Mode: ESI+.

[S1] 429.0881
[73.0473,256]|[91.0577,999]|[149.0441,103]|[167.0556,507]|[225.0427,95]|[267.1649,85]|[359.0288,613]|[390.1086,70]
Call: Likely siloxane background ion. Elutes at 0.3 min.

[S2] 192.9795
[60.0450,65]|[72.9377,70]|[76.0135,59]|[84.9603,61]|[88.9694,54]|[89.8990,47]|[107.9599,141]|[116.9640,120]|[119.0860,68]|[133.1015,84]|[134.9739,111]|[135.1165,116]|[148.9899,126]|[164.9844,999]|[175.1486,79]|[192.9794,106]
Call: Likely inorganic or metal-containing ion. Elutes at 0.5 min.

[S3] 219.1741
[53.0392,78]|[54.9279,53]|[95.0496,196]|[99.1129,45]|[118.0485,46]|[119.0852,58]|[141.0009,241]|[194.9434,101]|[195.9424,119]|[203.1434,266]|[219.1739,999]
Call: C15H23O+; most likely C15H22O as [M+H]+. No structure assigned. Elutes at 0.6 min.

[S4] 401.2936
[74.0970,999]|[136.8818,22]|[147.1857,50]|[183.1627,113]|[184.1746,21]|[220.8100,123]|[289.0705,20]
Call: Small ions: 74.0970 C4H12N+. Formula candidates: C28H37N2+ 0.10. Elutes at 1.0 min.

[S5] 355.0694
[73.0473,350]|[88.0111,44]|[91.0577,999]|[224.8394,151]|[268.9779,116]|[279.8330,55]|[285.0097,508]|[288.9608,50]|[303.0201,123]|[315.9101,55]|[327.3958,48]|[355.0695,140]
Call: Likely siloxane background ion. Elutes at 1.1 min.

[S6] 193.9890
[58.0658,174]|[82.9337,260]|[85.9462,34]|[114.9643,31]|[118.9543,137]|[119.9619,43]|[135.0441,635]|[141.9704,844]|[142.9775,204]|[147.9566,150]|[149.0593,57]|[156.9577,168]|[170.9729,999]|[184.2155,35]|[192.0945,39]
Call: Likely inorganic or metal-containing ion. Elutes at 2.4 min.

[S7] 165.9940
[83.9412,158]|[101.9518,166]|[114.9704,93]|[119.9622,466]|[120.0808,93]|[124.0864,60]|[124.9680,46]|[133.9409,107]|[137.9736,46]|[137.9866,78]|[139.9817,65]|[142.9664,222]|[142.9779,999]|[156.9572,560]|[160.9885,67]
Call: Likely inorganic or metal-containing ion. Elutes at 2.5 min.

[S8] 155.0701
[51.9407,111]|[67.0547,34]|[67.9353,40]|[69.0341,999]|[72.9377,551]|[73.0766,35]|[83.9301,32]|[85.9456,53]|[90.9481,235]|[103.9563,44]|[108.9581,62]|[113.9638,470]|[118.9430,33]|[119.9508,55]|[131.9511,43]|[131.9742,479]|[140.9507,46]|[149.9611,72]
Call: Tentative composition C8H11O3+. The call may need more than this one scan. Much of the strong signal is not assigned to this ion. Elutes at 2.8 min.

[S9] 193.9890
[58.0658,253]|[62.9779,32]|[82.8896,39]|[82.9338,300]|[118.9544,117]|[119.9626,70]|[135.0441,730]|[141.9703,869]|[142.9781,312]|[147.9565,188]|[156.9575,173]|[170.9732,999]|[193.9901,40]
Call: Likely inorganic or metal-containing ion. Elutes at 3.0 min.

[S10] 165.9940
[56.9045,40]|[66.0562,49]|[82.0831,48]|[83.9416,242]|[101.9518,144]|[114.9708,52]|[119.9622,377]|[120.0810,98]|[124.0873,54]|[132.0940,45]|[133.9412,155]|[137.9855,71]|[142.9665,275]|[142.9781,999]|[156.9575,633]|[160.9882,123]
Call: Likely inorganic or metal-containing ion. Elutes at 3.1 min.

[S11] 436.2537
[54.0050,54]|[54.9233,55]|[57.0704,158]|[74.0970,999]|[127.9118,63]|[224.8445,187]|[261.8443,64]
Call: Small ions: 74.0970 C4H12N+, 57.0704 C4H9+. Formula candidates: C20H38NO9+ 0.42. Elutes at 3.8 min.

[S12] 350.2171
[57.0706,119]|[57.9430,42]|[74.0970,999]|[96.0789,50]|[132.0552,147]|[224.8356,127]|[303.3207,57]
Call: Small ions: 132.0552 C7H6N3+, 74.0970 C4H12N+. Elutes at 3.9 min.

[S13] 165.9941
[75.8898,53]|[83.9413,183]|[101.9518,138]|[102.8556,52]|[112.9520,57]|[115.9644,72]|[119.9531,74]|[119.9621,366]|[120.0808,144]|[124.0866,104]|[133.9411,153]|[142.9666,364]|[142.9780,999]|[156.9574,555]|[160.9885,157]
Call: Likely inorganic or metal-containing ion. Elutes at 4.2 min.

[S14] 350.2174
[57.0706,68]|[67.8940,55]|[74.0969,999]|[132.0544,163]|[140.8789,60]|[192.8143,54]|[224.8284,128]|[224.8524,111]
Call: Small ions: 74.0969 C4H12N+. Formula candidates: C16H32NO7+ 0.22. Elutes at 4.9 min.

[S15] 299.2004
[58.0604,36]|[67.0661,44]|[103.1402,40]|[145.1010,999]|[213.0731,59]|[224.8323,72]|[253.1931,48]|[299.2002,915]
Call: Tentative composition C20H27O2+. Elutes at 5.0 min.
Assigned peaks: 299.2002: C20H27O2+ precursor; 145.1010: C11H13+

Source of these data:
Instrument: Q Exactive HF
This injection: run type: blank; method: Q Exactive HF
Project: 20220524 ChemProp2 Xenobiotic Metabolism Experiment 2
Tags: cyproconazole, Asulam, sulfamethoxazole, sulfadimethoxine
